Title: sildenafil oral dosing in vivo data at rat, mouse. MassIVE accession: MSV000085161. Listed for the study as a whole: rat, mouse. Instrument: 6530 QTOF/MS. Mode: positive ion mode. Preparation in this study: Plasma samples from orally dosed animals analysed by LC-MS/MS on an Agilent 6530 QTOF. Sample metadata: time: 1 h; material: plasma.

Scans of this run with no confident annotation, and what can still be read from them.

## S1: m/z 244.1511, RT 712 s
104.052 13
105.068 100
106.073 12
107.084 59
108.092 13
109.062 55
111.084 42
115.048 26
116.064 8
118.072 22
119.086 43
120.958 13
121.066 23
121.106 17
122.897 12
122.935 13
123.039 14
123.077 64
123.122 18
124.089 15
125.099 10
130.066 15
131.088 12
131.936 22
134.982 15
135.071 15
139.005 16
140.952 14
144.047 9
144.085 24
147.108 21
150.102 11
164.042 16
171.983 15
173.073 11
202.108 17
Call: Small ions: 150.102 C8H12N3+.

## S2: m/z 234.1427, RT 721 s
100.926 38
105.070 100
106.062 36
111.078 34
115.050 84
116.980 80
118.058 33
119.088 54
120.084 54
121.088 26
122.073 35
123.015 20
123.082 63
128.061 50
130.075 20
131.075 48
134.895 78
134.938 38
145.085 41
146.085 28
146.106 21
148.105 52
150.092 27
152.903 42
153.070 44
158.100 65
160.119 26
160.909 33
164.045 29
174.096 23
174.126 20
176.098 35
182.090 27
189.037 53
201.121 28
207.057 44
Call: Not annotated.

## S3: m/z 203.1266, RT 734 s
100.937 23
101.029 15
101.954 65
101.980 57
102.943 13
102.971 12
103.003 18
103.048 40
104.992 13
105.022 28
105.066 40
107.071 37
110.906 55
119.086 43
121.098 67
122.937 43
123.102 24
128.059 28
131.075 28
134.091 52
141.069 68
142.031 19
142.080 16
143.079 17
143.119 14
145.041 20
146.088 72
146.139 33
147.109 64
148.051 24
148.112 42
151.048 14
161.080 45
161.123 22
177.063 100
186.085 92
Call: Mass differences fit C3H6 to 161.080. Small ions: 107.071 C4H11O3+, 103.003 C3H3O4+.

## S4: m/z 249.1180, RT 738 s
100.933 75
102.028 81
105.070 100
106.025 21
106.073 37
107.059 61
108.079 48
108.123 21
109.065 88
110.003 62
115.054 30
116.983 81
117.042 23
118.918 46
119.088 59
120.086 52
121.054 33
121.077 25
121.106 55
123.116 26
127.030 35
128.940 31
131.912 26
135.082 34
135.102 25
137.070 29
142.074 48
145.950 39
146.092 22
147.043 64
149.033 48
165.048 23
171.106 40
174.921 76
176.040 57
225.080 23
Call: Small ions: 146.092 C5H12N3O2+.

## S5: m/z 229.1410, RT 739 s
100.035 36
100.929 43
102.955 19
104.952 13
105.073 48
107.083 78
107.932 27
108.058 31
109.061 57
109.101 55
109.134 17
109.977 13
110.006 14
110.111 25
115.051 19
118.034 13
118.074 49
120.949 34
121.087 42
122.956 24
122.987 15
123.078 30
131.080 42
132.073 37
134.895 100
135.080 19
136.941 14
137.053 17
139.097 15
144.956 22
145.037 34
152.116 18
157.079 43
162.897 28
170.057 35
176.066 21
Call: Small ions: 139.097 C6H11N4+.

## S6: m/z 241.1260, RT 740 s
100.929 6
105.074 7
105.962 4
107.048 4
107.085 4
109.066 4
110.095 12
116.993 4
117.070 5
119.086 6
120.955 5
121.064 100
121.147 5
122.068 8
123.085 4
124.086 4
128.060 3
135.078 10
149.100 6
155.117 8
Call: Tentative composition C13H21O2S+.
Peak assignments: 105.074 = C5H13S+; 107.085 = C8H11+; 109.066 = C7H9O+; 117.070 = C9H9+; 119.086 = C9H11+; 121.064 = C8H9O+; 149.100 = C7H17OS+ (loss of C6H4O)

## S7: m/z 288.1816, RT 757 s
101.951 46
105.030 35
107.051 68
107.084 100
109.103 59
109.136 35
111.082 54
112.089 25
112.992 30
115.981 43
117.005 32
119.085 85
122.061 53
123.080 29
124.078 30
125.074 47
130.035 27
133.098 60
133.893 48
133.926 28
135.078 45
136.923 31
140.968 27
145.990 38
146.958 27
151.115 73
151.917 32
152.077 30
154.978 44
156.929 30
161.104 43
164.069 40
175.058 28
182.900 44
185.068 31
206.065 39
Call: Tentative composition C14H26NO5+. The call may need more than this one scan. Much of the strong signal is not assigned to this ion.

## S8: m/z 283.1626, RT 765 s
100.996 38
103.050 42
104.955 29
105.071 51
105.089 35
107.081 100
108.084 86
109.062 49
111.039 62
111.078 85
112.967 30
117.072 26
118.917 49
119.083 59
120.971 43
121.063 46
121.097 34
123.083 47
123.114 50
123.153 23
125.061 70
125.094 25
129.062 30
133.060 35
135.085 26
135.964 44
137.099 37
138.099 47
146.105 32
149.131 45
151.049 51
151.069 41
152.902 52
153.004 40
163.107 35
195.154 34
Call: Small ions: 121.097 C4H13N2O2+, 107.081 C3H11N2O2+, 103.050 C3H7N2O2+.

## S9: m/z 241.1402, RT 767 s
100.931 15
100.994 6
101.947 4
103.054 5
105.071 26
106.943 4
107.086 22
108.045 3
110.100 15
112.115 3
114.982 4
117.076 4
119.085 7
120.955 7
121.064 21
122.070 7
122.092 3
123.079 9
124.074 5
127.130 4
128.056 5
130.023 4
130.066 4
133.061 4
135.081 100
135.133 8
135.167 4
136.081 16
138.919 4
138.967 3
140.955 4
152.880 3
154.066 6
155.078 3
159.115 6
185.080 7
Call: Unassigned.

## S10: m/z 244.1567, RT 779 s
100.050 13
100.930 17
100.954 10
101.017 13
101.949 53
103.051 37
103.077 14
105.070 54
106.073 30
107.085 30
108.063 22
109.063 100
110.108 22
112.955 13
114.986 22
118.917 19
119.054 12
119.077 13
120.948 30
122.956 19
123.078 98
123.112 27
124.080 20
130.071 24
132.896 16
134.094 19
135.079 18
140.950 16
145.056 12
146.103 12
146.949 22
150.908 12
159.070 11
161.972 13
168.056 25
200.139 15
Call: Unassigned.

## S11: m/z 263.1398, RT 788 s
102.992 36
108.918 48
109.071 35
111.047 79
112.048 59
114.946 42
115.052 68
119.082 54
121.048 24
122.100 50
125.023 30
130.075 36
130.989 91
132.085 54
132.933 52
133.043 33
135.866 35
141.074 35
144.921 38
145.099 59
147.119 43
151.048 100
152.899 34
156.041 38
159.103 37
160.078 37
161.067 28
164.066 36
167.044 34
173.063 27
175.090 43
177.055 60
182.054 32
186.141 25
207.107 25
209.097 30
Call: Small ions: 159.103 C8H15O3+, 119.082 C4H11N2O2+.

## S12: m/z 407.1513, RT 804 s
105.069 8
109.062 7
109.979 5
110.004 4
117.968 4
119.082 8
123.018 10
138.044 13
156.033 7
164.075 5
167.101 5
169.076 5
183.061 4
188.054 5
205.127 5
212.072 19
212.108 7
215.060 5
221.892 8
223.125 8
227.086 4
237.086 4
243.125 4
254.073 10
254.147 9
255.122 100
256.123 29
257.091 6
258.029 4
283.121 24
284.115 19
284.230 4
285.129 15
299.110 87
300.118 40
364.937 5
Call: Small ions: 119.082 C4H11N2O2+, 105.069 C8H9+.

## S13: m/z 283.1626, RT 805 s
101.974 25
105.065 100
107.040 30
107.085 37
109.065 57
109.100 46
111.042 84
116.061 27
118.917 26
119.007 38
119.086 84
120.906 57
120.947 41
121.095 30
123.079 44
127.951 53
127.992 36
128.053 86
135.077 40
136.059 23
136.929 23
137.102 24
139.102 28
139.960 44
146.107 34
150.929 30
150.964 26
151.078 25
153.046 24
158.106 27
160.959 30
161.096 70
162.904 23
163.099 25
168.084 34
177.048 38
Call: Small ions: 105.065 C3H9N2O2+.

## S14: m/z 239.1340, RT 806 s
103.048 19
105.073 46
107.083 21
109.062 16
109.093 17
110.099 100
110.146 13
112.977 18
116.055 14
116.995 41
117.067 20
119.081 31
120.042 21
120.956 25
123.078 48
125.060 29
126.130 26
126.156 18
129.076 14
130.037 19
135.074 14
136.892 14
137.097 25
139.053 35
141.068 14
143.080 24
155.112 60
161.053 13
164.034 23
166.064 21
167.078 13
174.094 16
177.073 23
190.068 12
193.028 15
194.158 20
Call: Small ions: 119.081 C4H11N2O2+.

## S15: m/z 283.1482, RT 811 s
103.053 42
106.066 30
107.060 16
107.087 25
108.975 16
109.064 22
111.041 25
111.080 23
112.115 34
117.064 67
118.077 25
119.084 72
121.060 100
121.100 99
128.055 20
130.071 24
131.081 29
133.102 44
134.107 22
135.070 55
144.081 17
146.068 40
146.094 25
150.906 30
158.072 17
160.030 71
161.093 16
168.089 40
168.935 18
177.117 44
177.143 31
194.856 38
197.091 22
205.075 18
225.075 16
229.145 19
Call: Small ions: 133.102 C10H13+, 131.081 C5H11N2O2+, 107.087 C8H11+, 107.060 C6H7N2+.

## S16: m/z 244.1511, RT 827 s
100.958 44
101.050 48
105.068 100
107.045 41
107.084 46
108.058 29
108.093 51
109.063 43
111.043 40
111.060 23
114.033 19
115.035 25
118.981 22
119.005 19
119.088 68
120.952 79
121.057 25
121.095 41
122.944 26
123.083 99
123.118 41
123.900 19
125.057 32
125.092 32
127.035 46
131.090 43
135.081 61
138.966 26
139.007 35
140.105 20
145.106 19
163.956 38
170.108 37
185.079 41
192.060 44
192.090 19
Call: Not annotated.
